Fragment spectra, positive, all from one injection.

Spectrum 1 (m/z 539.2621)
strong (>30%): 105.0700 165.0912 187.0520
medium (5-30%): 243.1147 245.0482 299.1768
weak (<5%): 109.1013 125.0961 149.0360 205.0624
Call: Fragments with one fitting formula: 105.0700 C8H9+. Formula candidates: C29H40NaO8+, score 0.22. Retention 4.8 min.

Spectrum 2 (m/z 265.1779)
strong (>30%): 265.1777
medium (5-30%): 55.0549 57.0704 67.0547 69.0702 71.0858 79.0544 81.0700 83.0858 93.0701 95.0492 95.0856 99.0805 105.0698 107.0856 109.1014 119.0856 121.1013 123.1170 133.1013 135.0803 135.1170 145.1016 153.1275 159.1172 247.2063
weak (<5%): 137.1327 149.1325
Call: Fragments with one fitting formula: 153.1275 C10H17O+, 149.1325 C11H17+, 137.1327 C10H17+, 135.0803 C9H11O+, 123.1170 C9H15+, 109.1014 C8H13+, 105.0698 C8H9+, 99.0805 C6H11O+, 95.0856 C7H11+, 95.0492 C6H7O+, 83.0858 C6H11+, 81.0700 C6H9+, 71.0858 C5H11+, 69.0702 C5H9+, 67.0547 C5H7+, 57.0704 C4H9+. Retention 4.8 min.

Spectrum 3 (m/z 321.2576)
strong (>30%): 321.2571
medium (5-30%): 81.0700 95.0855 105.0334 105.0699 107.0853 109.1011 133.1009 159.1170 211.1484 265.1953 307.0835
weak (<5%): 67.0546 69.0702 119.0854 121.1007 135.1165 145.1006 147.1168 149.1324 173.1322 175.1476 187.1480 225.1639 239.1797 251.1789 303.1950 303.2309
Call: Tentative composition C24H33+. Retention 4.8 min.
Structure candidates for C24H36O2 [M+H-2H2O]+, most likely first: CC12CCC(O)CC1=CC(O)C1C2CCC2(C)C(C3=CCCC3)CCC12, p=39% | CC12CCC(C3=CCCC3)CC1=CC(O)C1C2CCC2(C)C(O)CCC12, p=8% | not listed, p=53%
Fragment ions: 321.2571 precursor | 265.1953 C20H25+ (loss of C4H8) | 251.1789 C19H23+ (loss of C5H10) | 239.1797 C18H23+ (loss of C6H10) | 225.1639 C17H21+ (loss of C7H12) | 211.1484 C16H19+ | 187.1480 C14H19+ | 175.1476 C13H19+ | 173.1322 C13H17+ | 159.1170 C12H15+ | 149.1324 C11H17+ | 147.1168 C11H15+ | 145.1006 C11H13+ | 135.1165 C10H15+ | 133.1009 C10H13+ | 121.1007 C9H13+ | 119.0854 C9H11+ | 109.1011 C8H13+ | 107.0853 C8H11+ | 105.0699 C8H9+ | 95.0855 C7H11+ | 81.0700 C6H9+ | 69.0702 C5H9+ | 67.0546 C5H7+

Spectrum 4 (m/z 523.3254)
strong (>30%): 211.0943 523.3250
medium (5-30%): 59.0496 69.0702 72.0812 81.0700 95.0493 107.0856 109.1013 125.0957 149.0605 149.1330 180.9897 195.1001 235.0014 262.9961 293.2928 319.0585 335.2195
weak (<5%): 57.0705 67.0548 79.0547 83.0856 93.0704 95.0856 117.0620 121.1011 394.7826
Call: Likely formula C27H48O8 ([M+Na]+, ion C27H48NaO8+). A better scan would help confirm this. Retention 4.8 min.
Fragment ions: 523.3250 precursor | 335.2195 C18H32NaO4+ | 211.0943 C9H16NaO4+ | 195.1001 C9H16NaO3+ | 149.1330 C11H17+ | 149.0605 C9H9O2+ | 125.0957 C8H13O+ | 121.1011 C9H13+ | 109.1013 C8H13+ | 107.0856 C8H11+ | 95.0856 C7H11+ | 95.0493 C6H7O+ | 93.0704 C7H9+ | 83.0856 C6H11+ | 81.0700 C6H9+ | 79.0547 C6H7+ | 69.0702 C5H9+ | 67.0548 C5H7+ | 59.0496 C3H7O+ | 57.0705 C4H9+

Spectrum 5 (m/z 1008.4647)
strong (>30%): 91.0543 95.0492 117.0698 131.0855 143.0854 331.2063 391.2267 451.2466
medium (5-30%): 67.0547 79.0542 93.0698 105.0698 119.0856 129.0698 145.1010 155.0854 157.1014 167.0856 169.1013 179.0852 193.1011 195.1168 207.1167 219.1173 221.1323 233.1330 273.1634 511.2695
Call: Fragments with one fitting formula: 169.1013 C13H13+, 157.1014 C12H13+, 155.0854 C12H11+, 145.1010 C11H13+, 143.0854 C11H11+, 131.0855 C10H11+, 129.0698 C10H9+, 119.0856 C9H11+, 117.0698 C9H9+, 105.0698 C8H9+, 95.0492 C6H7O+, 93.0698 C7H9+, 91.0543 C7H7+, 79.0542 C6H7+, 67.0547 C5H7+. Often a marker: 91.0543 (benzyl or tropylium); isomers are possible. Retention 4.8 min.

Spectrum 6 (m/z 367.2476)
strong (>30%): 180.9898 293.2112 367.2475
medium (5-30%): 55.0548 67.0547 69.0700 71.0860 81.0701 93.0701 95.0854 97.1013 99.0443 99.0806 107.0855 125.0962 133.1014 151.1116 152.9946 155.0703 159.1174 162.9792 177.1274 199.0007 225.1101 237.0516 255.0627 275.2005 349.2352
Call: Tentative composition C21H35O5+. A better scan would help confirm this. Retention 4.8 min.

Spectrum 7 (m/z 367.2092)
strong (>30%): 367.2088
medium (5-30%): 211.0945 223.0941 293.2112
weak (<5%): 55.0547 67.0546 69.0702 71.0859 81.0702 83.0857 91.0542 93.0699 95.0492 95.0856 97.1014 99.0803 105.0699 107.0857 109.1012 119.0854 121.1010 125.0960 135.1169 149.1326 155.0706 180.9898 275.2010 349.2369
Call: Likely formula C18H32O6 ([M+Na]+, ion C18H32NaO6+). Retention 4.8 min.
Fragment ions: 367.2088 precursor | 293.2112 C18H29O3+ (loss of H3NaO3) | 275.2010 C18H27O2+ (loss of H5NaO4) | 223.0941 C10H16NaO4+ | 211.0945 C9H16NaO4+ | 155.0706 C8H11O3+ | 149.1326 C11H17+ | 135.1169 C10H15+ | 125.0960 C8H13O+ | 121.1010 C9H13+ | 119.0854 C9H11+ | 109.1012 C8H13+ | 107.0857 C8H11+ | 105.0699 C8H9+ | 99.0803 C6H11O+ | 97.1014 C7H13+ | 95.0856 C7H11+ | 95.0492 C6H7O+ | 93.0699 C7H9+ | 91.0542 C7H7+ | 83.0857 C6H11+ | 81.0702 C6H9+ | 71.0859 C5H11+ | 69.0702 C5H9+ | 67.0546 C5H7+ | 55.0547 C4H7+

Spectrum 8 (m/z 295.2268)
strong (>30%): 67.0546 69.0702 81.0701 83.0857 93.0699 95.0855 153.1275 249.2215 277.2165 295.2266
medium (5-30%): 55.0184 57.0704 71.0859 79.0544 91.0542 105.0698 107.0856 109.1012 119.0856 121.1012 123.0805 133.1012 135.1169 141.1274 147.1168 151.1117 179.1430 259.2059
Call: Likely formula C18H30O3 ([M+H]+, ion C18H31O3+). Class: Fatty Acyls. Retention 4.8 min.
Fragment ions: 295.2266 precursor | 277.2165 C18H29O2+ (loss of H2O) | 259.2059 C18H27O+ (loss of 2 H2O) | 249.2215 C17H29O+ (loss of CH2O2) | 179.1430 C12H19O+ | 153.1275 C10H17O+ | 151.1117 C10H15O+ | 147.1168 C11H15+ | 141.1274 C9H17O+ | 135.1169 C10H15+ | 133.1012 C10H13+ | 123.0805 C8H11O+ | 121.1012 C9H13+ | 119.0856 C9H11+ | 109.1012 C8H13+ | 107.0856 C8H11+ | 105.0698 C8H9+ | 95.0855 C7H11+ | 93.0699 C7H9+ | 91.0542 C7H7+ | 83.0857 C6H11+ | 81.0701 C6H9+ | 79.0544 C6H7+ | 71.0859 C5H11+ | 69.0702 C5H9+ | 67.0546 C5H7+ | 57.0704 C4H9+ | 55.0184 C3H3O+

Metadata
Organism or sample type: Homo sapiens
MS platform: Q Exactive
This injection: material: feces swab; time: day 22; clinical group: Staphylococcus aureus device infection; treatment: bacteriophage therapy with antibiotics; method: C18 reverse phase, positive ESI, Q Exactive; extract: ethanol-water (9:1)
Project: Bacteriophage
Tags: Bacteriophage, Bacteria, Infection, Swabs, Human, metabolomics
